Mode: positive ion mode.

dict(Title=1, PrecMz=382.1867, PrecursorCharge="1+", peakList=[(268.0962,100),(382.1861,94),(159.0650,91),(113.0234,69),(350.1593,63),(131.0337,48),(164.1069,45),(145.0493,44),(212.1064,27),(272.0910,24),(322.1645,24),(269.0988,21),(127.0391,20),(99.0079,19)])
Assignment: By mass alone: 127.0391 C6H7O3+, 113.0234 C5H5O3+, 99.0079 C4H3O3+. Formula: undetermined. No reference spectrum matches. RT 0.7 min.

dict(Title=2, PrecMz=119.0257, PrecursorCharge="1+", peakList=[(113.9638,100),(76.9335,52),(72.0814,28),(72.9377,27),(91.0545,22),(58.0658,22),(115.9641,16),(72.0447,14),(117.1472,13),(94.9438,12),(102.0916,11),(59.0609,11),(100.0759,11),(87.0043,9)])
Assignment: By mass alone: 72.0447 C3H6NO+. Formula: undetermined. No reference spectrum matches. RT 0.7 min.

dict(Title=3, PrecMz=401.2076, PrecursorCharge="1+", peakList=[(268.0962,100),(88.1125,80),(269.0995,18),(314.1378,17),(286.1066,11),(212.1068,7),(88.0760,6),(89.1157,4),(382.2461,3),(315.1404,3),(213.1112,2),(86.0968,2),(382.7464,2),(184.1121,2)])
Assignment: By mass alone: 88.1125 C5H14N+, 88.0760 C4H10NO+. Formula: undetermined. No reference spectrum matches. RT 0.7 min.

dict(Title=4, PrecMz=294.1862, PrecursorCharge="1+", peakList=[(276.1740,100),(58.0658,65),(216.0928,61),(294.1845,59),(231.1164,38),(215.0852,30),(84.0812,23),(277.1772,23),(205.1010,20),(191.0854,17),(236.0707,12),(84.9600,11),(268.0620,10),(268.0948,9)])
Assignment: Ion formula probably C20H24NO+. This scan alone may not settle the call. RT 0.7 min.

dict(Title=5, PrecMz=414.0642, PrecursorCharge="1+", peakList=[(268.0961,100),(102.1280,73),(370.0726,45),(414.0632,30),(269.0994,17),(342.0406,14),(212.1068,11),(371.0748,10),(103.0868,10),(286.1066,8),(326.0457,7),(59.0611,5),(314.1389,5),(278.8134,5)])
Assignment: By mass alone: 103.0868 C4H11N2O+, 102.1280 C6H16N+, 59.0611 C2H7N2+. Formula: undetermined. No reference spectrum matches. RT 0.7 min.

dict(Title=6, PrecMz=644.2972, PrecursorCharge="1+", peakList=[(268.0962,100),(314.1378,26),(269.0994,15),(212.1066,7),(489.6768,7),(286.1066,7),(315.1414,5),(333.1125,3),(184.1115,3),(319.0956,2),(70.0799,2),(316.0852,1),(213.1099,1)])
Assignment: The ion is C36H42N3O8+. Another ion of the same compound would help confirm this. RT 0.6 min.

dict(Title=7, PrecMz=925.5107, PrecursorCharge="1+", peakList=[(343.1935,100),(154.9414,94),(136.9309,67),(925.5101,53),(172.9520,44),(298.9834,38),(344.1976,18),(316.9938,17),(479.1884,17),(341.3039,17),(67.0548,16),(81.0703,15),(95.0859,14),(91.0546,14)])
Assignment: By mass alone: 95.0859 C7H11+, 81.0703 C6H9+, 67.0548 C5H7+. Formula: undetermined. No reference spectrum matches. RT 0.7 min.

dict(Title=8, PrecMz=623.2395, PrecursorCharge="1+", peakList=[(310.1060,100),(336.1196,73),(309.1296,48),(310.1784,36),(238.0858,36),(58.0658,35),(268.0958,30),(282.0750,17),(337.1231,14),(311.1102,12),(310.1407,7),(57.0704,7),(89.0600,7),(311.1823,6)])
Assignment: By mass alone: 89.0600 C4H9O2+, 58.0658 C3H8N+, 57.0704 C4H9+. Formula: undetermined. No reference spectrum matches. RT 0.7 min.

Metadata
Instrument: Q Exactive Plus
Run type: standard
Method: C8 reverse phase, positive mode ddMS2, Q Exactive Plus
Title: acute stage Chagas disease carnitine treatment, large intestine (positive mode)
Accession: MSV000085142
